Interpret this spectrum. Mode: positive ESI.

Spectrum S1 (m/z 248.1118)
# tall (above 33% of base peak)
102.055 [C4H8NO2+]	202.107 [C9H16NO4+ (CH2O2 lost)]
# medium (8-33%)
56.050 [C3H6N+]	73.029 [C3H5O2+]	74.060 [C3H8NO+]	83.061	86.097 [C5H12N+]	88.039 [C3H6NO2+]	124.087	132.102 [C6H14NO2+]	201.123	248.110 [C10H18NO6+ (precursor)]
# short (below 8%)
69.070 [C5H9+]	95.049 [C6H7O+]	101.060 [C5H9O2+]	123.044 [C7H7O2+]	141.102	166.087 [C9H12NO2+ (CH6O4 lost)]	167.107	202.144	212.092 [C10H14NO4+ (2 H2O lost)]	212.128
Call: Best ion formula, uncertain: C10H18NO6+. (p = 0.63). Retention time: 37 s.

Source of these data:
Sample origin: Homo sapiens
Instrument: Q Exactive
Sample metadata: method: C18 reverse phase, positive ESI, Q Exactive; time: day 5; extract: ethanol-water (9:1); material: feces
Repository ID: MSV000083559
